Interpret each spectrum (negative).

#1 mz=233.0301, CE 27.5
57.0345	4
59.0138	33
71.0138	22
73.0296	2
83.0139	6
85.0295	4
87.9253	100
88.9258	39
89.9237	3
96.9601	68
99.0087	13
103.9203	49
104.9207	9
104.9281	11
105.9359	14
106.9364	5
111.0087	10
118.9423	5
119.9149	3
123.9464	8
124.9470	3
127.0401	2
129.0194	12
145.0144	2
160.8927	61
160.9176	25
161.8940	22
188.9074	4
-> Low-mass fragments fit 111.0087 C5H3O3-, 99.0087 C4H3O3-, 83.0139 C4H3O2-, 71.0138 C3H3O2-, 59.0138 C2H3O2-.

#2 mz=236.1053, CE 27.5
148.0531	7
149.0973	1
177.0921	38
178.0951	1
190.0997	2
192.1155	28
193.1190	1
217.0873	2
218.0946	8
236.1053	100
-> Mass differences fit H2O to 218.0946, CO2 to 192.1155.

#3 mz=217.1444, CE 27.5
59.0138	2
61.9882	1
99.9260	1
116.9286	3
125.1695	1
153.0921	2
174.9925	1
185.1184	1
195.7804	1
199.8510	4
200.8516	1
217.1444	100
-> Ion formula probably C11H21O4-.

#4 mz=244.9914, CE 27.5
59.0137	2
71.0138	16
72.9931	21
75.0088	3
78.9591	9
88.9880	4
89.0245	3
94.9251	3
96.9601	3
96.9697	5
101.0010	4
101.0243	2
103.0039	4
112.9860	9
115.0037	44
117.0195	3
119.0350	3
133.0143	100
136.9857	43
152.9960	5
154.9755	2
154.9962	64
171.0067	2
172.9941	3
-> Low-mass fragments fit 115.0037 C4H3O4-, 72.9931 C2HO3-.

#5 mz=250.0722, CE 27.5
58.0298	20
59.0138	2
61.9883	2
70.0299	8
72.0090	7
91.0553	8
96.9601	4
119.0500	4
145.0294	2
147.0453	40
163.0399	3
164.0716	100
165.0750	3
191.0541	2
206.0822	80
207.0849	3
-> [M-H]- of C12H13NO5, probably n-carboxyacetyl-d-phenylalanine, O=C(O)CC(=O)NC(Cc1ccccc1)C(=O)O.
Peak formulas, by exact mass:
58.0298 C2H4NO-
70.0299 C3H4NO-
72.0090 C2H2NO2-
91.0553 C7H7-
119.0500 C8H7O-
147.0453 C9H7O2-
164.0716 C9H10NO2-
206.0822 C11H12NO3-
Chance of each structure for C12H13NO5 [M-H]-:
n-carboxyacetyl-d-phenylalanine, O=C(O)CC(=O)NC(Cc1ccccc1)C(=O)O, p=0.70
something else, p=0.30

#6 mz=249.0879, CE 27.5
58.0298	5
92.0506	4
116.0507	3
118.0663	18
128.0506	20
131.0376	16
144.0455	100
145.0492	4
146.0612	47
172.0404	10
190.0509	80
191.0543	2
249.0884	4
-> [M-H]- of C12H14N2O4, probably 2-acetamido-4-(2-aminophenyl)-4-oxobutanoic acid, CC(=O)NC(CC(=O)c1ccccc1N)C(=O)O. Likely class: Organooxygen compounds.
Peak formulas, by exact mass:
58.0298 C2H4NO-
118.0663 C8H8N-
128.0506 C9H6N-
131.0376 C8H5NO-•
144.0455 C9H6NO-
146.0612 C9H8NO-
172.0404 C10H6NO2-
190.0509 C10H8NO3-
249.0884 C12H13N2O4- precursor
Chance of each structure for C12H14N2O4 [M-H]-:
2-acetamido-4-(2-aminophenyl)-4-oxobutanoic acid, CC(=O)NC(CC(=O)c1ccccc1N)C(=O)O, p=0.83
something else, p=0.17

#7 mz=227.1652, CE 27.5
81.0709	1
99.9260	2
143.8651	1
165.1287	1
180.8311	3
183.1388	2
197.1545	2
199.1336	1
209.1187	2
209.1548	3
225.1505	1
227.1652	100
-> Composition C13H23O3-; not identified further.

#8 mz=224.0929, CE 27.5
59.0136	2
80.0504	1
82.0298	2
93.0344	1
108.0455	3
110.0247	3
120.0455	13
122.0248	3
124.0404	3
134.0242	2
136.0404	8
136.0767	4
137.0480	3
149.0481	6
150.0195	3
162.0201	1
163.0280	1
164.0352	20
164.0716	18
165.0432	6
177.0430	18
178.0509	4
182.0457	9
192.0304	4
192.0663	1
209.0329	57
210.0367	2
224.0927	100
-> Ion formula probably C11H14NO4-.
Peak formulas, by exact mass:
108.0455 C6H6NO-
110.0247 C5H4NO2-
120.0455 C7H6NO-
122.0248 C6H4NO2-
124.0404 C6H6NO2-
136.0404 C7H6NO2-
136.0767 C8H10NO-
149.0481 C8H7NO2-•
150.0195 C7H4NO3-
164.0352 C8H6NO3-
164.0716 C9H10NO2-
165.0432 C8H7NO3-•
177.0430 C9H7NO3-•
178.0509 C9H8NO3-
182.0457 C8H8NO4-
224.0927 C11H14NO4- precursor

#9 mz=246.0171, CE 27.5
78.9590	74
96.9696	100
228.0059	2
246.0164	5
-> [M-H]- of C8H10NO6P, probably Pyridoxal 5'-phosphate, Cc1ncc(COP(=O)(O)O)c(C=O)c1O.
Peak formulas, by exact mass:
78.9590 O3P- metaphosphate
96.9696 H2O4P- dihydrogen phosphate
246.0164 C8H9NO6P- precursor
Chance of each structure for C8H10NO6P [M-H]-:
Pyridoxal 5'-phosphate, Cc1ncc(COP(=O)(O)O)c(C=O)c1O, p=0.85
something else, p=0.15

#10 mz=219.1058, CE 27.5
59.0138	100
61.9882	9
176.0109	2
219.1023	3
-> Low-mass fragments fit 59.0138 C2H3O2-. Candidate ion formulas, none certain: C10H19O3S- 0.46.

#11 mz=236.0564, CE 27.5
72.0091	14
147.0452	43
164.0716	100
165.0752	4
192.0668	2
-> [M-H]- of C11H11NO5, probably N-(carboxycarbonyl)-phenylalanine, O=C(O)C(=O)NC(Cc1ccccc1)C(=O)O. Likely class: Carboxylic acids and derivatives.
Peak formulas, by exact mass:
72.0091 C2H2NO2-
147.0452 C9H7O2-
164.0716 C9H10NO2-
Chance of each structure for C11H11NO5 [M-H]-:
N-(carboxycarbonyl)-phenylalanine, O=C(O)C(=O)NC(Cc1ccccc1)C(=O)O, p=0.79
something else, p=0.21

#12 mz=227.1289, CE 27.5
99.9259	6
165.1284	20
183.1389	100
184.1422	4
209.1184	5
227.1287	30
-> Tentatively the lipid FA 12:2;O2 (C12H20O4, [M-H]-).
Peak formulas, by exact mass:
165.1284 C11H17O-
183.1389 C11H19O2-
209.1184 C12H17O3-
227.1287 C12H19O4- precursor

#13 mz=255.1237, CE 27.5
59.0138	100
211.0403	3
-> C13H19O5-; most likely C13H20O5 as [M-H]-. No structure assigned.
Peak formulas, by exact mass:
59.0138 C2H3O2-
Chance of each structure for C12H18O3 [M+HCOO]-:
Jasmonic acid, CCC=CCC1C(=O)CCC1CC(=O)O, p=0.11
something else, p=0.89

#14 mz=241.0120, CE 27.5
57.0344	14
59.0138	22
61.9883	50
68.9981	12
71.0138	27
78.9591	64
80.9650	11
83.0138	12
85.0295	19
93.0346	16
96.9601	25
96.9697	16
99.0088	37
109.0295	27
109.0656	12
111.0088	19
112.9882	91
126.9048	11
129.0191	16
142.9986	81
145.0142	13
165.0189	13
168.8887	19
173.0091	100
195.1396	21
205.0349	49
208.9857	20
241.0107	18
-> Ion formula probably C6H10O8P-. This spectrum alone may not be enough to confirm it.
Peak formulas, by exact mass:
57.0344 C3H5O-
59.0138 C2H3O2-
68.9981 C3HO2-
71.0138 C3H3O2-
78.9591 O3P-
83.0138 C4H3O2-
85.0295 C4H5O2-
93.0346 C6H5O-
96.9697 H2O4P-
99.0088 C4H3O3-
109.0295 C6H5O2-
111.0088 C5H3O3-
112.9882 C4HO4-
129.0191 C5H5O4-
142.9986 C5H3O5-
145.0142 C5H5O5-
208.9857 C5H6O7P-
241.0107 C6H10O8P- precursor

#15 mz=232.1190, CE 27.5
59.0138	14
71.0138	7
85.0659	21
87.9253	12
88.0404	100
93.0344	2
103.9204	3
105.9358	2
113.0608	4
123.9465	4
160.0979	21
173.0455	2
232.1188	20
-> C10H18NO5-; most likely C10H19NO5 as [M-H]-. No structure assigned.
Peak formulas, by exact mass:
59.0138 C2H3O2-
71.0138 C3H3O2-
85.0659 C5H9O-
88.0404 C3H6NO2-
113.0608 C6H9O2-
160.0979 C7H14NO3-
232.1188 C10H18NO5- precursor
Chance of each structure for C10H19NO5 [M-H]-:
CC(C)(CCO)C(O)C(=O)NCCC(=O)O, p=0.24
CC(O)C(C)(C)C(O)C(=O)NCCC(=O)O, p=0.05
CCC(C)(CO)C(O)C(=O)NCCC(=O)O (in silico), p=0.05
something else, p=0.66

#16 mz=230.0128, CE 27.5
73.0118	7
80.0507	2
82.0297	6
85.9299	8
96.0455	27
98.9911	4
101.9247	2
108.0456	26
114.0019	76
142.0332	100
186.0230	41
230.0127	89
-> Tentatively O=C(O)C1CSC2(C(=O)O)CCC(=O)N12 (C8H9NO5S, [M-H]-).
Peak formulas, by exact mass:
73.0118 C3H5S-
82.0297 C4H4NO-
96.0455 C5H6NO-
98.9911 C4H3OS-
108.0456 C6H6NO-
114.0019 C4H4NOS-
142.0332 C6H8NOS-
186.0230 C7H8NO3S-
230.0127 C8H8NO5S- precursor
Chance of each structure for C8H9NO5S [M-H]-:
O=C(O)C1CSC2(C(=O)O)CCC(=O)N12, p=0.54
something else, p=0.46

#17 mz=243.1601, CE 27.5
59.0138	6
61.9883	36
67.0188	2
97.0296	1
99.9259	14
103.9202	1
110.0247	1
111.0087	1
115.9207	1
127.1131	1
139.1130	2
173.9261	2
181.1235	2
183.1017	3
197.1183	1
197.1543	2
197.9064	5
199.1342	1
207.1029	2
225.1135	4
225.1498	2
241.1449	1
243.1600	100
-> Composition C13H23O4-; not identified further.

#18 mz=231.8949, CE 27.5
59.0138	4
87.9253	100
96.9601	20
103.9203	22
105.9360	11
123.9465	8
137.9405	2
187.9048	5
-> Reads as inorganic or metal-containing ion.

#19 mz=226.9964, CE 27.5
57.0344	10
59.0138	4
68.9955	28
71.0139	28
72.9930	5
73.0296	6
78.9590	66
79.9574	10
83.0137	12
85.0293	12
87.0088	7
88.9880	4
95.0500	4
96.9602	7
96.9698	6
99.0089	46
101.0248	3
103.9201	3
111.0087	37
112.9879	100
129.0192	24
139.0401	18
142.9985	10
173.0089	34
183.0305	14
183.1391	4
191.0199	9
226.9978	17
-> C6H8ClO7-; most likely C6H9ClO7 as [M-H]-. No structure assigned.
Peak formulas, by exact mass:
57.0344 C3H5O-
71.0139 C3H3O2-
72.9930 C2HO3-
73.0296 C3H5O2-
78.9590 CClO2-
83.0137 C4H3O2-
85.0293 C4H5O2-
87.0088 C3H3O3-
88.9880 C2HO4-
96.9698 CH2ClO3-
99.0089 C4H3O3-
111.0087 C5H3O3-
112.9879 C4HO4-
129.0192 C5H5O4-
142.9985 C5H3O5-
173.0089 C6H5O6-
191.0199 C6H7O7-
226.9978 C6H8ClO7- precursor
Chance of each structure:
O=C1OC(C(O)CO)C2(O)OC12O as [M+Cl]-, p=0.08
5-[(1S)-1,2-dihydroxyethyl]-4-hydroperoxyoxolane-2,3-dione, O=C1OC(C(O)CO)C(OO)C1=O as [M+Cl]-, p=0.07
5-[(1S)-1,2-dihydroxyethyl]-3,3-dihydroxyoxolane-2,4-dione, O=C1OC(C(O)CO)C(=O)C1(O)O as [M+Cl]-, p=0.06
O=C(O)C(O)C(O)C(Cl)C(O)C(=O)O as [M-H]- (in silico), p=0.04
something else, p=0.75

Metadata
Species named by the depositors: Begonia cucullata
MS platform: Q Exactive
Project: Reference metabolome of Begonia cucullata, several tissues, redundant spectra removed
